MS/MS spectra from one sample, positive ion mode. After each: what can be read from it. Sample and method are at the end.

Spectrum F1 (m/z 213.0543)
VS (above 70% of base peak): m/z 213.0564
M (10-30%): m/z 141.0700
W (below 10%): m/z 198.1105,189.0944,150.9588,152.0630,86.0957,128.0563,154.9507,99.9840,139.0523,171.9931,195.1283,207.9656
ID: Small ions: 141.0700 C11H9+. Eluted at 3.2 min.

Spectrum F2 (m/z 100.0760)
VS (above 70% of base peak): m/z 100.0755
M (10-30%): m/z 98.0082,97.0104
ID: Ion formula probably C5H10NO+. A better scan would help confirm this. Eluted at 0.5 min.

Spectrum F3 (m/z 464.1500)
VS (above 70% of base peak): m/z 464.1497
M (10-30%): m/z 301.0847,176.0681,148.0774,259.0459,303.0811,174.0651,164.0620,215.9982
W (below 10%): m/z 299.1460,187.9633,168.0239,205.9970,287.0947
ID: Ion formula probably C23H28Cl2N3O3+. Eluted at 2.9 min.
Ranked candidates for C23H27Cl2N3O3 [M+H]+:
- 0.21 O=C1CCc2ccc(OCCCC[N+]3([O-])CCN(c4cccc(Cl)c4Cl)CC3)cc2N1
- 0.16 O=C1CCc2ccc(OCCCCN3CCN(c4ccc(O)c(Cl)c4Cl)CC3)cc2N1
- 0.09 O=C1CCc2ccc(OCCCCN3CC[N+]([O-])(c4cccc(Cl)c4Cl)CC3)cc2N1
- 0.03 O=C1CCc2ccc(OCCC(O)CN3CCN(c4cccc(Cl)c4Cl)CC3)cc2N1 (in silico)
- 0.51 something else
Peak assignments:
- m/z 164.0620 C13H8+•
- m/z 174.0651 C9H8N3O+
- m/z 215.9982 C9H8Cl2NO+
- m/z 301.0847 C14H19Cl2N2O+
- m/z 303.0811 C20H14ClN+•
- m/z 464.1497 precursor

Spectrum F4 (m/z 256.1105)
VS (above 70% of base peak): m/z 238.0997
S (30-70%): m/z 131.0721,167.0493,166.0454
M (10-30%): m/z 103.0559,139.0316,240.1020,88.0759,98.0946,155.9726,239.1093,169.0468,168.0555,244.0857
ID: [M+H]+ of C13H18ClNO2; a weak lead is Radafaxine, CC1NC(C)(C)COC1(O)c1cccc(Cl)c1 or something close to it. Eluted at 2.5 min.
Ranked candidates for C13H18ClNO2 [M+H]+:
- 0.33 Radafaxine, CC1NC(C)(C)COC1(O)c1cccc(Cl)c1
- 0.20 hydroxybupropion, CC(NC(C)(C)CO)C(=O)c1cccc(Cl)c1
- 0.15 2-(4-chlorophenyl)-3,5,5-trimethylmorpholin-2-ol, CC1NC(C)(C)COC1(O)c1ccc(Cl)cc1
- 0.32 something else
Peak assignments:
- m/z 88.0759 C4H10NO+
- m/z 131.0721 C9H9N+•
- m/z 167.0493 C9H10ClN+•
- m/z 238.0997 C13H17ClNO+

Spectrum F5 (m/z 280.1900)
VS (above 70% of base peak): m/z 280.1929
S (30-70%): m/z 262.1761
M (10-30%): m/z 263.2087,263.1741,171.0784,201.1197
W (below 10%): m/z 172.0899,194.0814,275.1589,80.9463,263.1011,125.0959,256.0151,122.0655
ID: Small ions: 125.0959 C8H13O+. Eluted at 2.0 min.

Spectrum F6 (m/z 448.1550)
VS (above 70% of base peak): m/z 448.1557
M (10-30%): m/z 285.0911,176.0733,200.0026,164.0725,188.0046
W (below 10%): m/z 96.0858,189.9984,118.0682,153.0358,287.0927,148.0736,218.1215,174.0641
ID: [M+H]+ of C23H27Cl2N3O2; best candidate, uncertain: Aripiprazole, O=C1CCc2ccc(OCCCCN3CCN(c4cccc(Cl)c4Cl)CC3)cc2N1. Eluted at 3.1 min.

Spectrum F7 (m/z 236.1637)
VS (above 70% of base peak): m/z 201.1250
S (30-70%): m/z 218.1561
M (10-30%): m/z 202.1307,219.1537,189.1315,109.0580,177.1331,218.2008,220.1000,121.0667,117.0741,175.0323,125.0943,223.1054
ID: Ion formula C14H22NO2+; adduct and structure open. Much of the strong signal is not assigned to this ion. Eluted at 2.4 min.

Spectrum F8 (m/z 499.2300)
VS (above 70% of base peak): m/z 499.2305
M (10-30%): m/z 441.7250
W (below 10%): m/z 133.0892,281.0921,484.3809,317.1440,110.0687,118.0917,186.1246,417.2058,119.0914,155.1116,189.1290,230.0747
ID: Ion formula C26H36NaO8+; adduct and structure open. Another ion of the same compound would help confirm this. Eluted at 2.8 min.

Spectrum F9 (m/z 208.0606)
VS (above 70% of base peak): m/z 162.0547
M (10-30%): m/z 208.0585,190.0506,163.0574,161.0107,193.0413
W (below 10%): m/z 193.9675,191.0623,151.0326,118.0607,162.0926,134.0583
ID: C10H10NO4+; most likely C10H9NO4 as [M+H]+. No structure assigned. A better scan would help confirm this. Eluted at 1.5 min.
Ranked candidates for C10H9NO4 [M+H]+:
- 0.15 2-(6-hydroxy-2-oxo-1,3-dihydroindol-3-yl)acetic acid, O=C(O)CC1C(=O)Nc2cc(O)ccc21
- 0.06 2-(5-hydroxy-2-oxo-1,3-dihydroindol-3-yl)acetic acid, O=C(O)CC1C(=O)Nc2ccc(O)cc21 (in silico)
- 0.79 something else
Peak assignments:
- m/z 162.0547 C9H8NO2+
- m/z 208.0585 precursor

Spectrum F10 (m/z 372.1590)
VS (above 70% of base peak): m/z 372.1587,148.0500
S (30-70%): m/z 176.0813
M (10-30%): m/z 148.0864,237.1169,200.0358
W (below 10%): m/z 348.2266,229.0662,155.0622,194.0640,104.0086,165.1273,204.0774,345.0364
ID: [M+H]+ of C19H22ClN5O; best candidate, uncertain: Trazodone, O=c1n(CCCN2CCN(c3cccc(Cl)c3)CC2)nc2ccccn12. Likely class: Diazinanes. Eluted at 2.8 min.
Ranked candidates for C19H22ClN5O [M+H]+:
- 0.56 Trazodone, O=c1n(CCCN2CCN(c3cccc(Cl)c3)CC2)nc2ccccn12
- 0.05 O=c1n(CCCN2CCN(c3ccc(Cl)cc3)CC2)nc2ccccn12
- 0.39 something else
Peak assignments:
- m/z 148.0500 C7H6N3O+
- m/z 148.0864 C8H10N3+
- m/z 155.0622 C9H12Cl+
- m/z 165.1273 C11H17O+
- m/z 176.0813 C9H10N3O+
- m/z 372.1587 precursor

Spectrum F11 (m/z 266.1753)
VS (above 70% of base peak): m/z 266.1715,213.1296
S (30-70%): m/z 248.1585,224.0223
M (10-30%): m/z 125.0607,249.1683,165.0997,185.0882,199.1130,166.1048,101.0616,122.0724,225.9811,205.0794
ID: Ion formula probably C15H24NO3+. Eluted at 0.8 min.

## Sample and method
Sample origin: Homo sapiens
Instrument: maXis
Run details: material: feces; extract: methanol-water (1:1); clinical group: healthy; method: reverse phase C18, ESI positive, maXis II
Project: twin study
Repository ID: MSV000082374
